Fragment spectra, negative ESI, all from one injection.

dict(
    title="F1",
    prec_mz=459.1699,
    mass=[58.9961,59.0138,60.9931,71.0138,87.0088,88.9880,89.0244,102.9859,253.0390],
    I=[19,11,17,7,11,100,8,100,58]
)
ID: Candidate ion formulas, none certain: C21H31O9S- 0.81. Top candidate: [M-H]- of C21H32O9S. Under C21H31O9S-: main product ions: 253.0390 C8H13O7S-, 102.9859 C3H3O2S-, 89.0244 C3H5O3-, 88.9880 C2HO4-, 87.0088 C3H3O3-, 71.0138 C3H3O2-, 60.9931 CHO3-, 59.0138 C2H3O2-, 58.9961 C2H3S-. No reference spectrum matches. CE 27.5.

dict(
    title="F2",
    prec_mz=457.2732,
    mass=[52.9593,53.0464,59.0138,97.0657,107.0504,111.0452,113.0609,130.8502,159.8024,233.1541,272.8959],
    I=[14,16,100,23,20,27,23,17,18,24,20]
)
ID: Small ions: 113.0609 C6H9O2-, 111.0452 C6H7O2-, 107.0504 C7H7O-, 97.0657 C6H9O-, 59.0138 C2H3O2-. Candidate ion formulas, none certain: C31H37O3- 0.15. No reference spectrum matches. CE 27.5.

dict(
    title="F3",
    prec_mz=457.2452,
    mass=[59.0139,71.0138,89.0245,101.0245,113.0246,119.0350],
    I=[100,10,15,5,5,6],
    label=["C2H3O2-","C3H3O2-","C3H5O3-","C4H5O3-","C5H5O3-","C4H7O4-"]
)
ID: C23H37O9-; most likely C23H38O9 as [M-H]-. No structure assigned. (p = 0.79). CE 27.5.

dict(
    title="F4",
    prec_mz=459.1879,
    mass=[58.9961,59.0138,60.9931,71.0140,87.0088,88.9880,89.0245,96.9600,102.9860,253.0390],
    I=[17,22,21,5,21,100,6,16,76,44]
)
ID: Small ions: 89.0245 C3H5O3-, 87.0088 C3H3O3-, 59.0138 C2H3O2-. No confident formula. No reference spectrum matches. CE 27.5.

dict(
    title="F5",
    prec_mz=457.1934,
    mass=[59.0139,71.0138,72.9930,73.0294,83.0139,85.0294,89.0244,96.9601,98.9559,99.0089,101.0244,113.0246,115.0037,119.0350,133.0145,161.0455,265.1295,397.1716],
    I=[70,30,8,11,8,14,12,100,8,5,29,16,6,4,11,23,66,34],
    label=["C2H3O2-","C3H3O2-","C2HO3-","C3H5O2-","C4H3O2-","C4H5O2-","C3H5O3-","","","C4H3O3-","C4H5O3-","C5H5O3-","C4H3O4-","C4H7O4-","C4H5O5-","C6H9O5-","C11H21O7-","C16H29O11- (loss of C2H4O2)"]
)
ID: C18H33O13-; most likely C16H30O11 as [M+CH3COO]-. No structure assigned. (p = 0.83). CE 27.5.

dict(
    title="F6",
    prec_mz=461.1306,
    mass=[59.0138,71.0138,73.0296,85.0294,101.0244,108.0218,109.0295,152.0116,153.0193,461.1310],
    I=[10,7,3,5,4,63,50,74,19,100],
    label=["C2H3O2-","C3H3O2-","C3H5O2-","C4H5O2-","C4H5O3-","C6H4O2-•","C6H5O2-","C7H4O4-•","C7H5O4-","precursor"]
)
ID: Tentatively CC1OC(OC2C(Oc3ccc(O)c(C(=O)O)c3)OC(CO)C(O)C2O)C(O)C(O)C1O or a related isomer (C19H26O13, [M-H]-). (p = 0.52). CE 27.5.

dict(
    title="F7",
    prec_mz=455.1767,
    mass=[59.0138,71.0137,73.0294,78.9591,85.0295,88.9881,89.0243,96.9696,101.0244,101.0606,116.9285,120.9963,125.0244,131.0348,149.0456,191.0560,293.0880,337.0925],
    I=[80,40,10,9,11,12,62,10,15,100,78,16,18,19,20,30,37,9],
    label=["C2H3O2-","C3H3O2-","C3H5O2-","","C4H5O2-","C2HO4-","C3H5O3-","","C4H5O3-","C5H9O2-","","","C6H5O3-","C5H7O4-","C5H9O5-","C7H11O6-","C11H17O9-","C16H17O8-"]
)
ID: C18H31O13-; most likely C16H28O11 as [M+CH3COO]-. No structure assigned. (p = 0.74). CE 27.5.

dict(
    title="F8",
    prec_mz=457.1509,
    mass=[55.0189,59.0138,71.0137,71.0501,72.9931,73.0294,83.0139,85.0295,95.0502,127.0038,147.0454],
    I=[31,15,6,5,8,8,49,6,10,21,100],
    label=["C3H3O-","C2H3O2-","C3H3O2-","C4H7O-","C2HO3-","C3H5O2-","C4H3O2-","C4H5O2-","C6H7O-","C5H3O4-","C9H7O2-"]
)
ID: Ion formula probably C24H25O9-. (p = 0.58). CE 27.5.

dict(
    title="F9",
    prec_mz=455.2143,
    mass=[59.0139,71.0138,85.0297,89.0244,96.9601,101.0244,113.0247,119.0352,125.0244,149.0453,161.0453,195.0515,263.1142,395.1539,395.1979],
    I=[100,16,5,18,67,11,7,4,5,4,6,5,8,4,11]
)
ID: Small ions: 113.0247 C5H5O3-, 101.0244 C4H5O3-, 89.0244 C3H5O3-, 71.0138 C3H3O2-, 59.0139 C2H3O2-. No confident formula. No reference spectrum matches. CE 27.5.

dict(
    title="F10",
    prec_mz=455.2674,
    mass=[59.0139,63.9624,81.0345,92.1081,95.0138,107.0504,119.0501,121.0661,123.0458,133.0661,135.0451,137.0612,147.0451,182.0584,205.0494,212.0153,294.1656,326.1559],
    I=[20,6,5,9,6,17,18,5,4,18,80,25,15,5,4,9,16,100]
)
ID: Small ions: 137.0612 C8H9O2-, 107.0504 C7H7O-, 95.0138 C5H3O2-, 59.0139 C2H3O2-. No confident formula. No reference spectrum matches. CE 27.5.

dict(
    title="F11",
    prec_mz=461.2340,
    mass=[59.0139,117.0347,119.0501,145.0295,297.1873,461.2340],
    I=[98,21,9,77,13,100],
    label=["C2H3O2-","C8H5O-","C8H7O-","C9H5O2-","C20H25O2-","precursor"]
)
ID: Ion formula probably C29H33O5-. (p = 0.72). CE 27.5.

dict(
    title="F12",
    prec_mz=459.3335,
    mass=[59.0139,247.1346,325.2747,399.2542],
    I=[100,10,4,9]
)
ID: Candidate ion formulas, none certain: C26H43N4O3- 0.56; C25H47O7- 0.37. Top candidate: [M-H]- of C26H44N4O3. Under C26H43N4O3-: fragments: 325.2747 C20H37O3-, 247.1346 C15H19O3-, 59.0139 C2H3O2-. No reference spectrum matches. CE 27.5.

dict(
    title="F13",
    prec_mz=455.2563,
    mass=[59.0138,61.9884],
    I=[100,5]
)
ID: Small ions: 59.0138 C2H3O2-. Candidate ion formulas, none certain: C26H35N2O5- 0.24. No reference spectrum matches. CE 27.5.

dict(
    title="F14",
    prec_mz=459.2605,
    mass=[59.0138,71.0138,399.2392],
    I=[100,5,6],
    label=["C2H3O2-","C3H3O2-","C21H35O7- (loss of C2H4O2)"]
)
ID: C23H39O9-; most likely C23H40O9 as [M-H]-. No structure assigned. (p = 0.74). CE 27.5.

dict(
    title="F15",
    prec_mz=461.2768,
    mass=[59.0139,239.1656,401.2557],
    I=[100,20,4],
    label=["C2H3O2-","C14H23O3-","C21H37O7- (loss of C2H4O2)"]
)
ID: Ion formula probably C23H41O9-. (p = 0.83). CE 27.5.

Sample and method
Source given for the study: Illicium henryi
MS platform: Q Exactive
Project: Reference metabolome of Illicium henryi, several tissues, redundant spectra removed
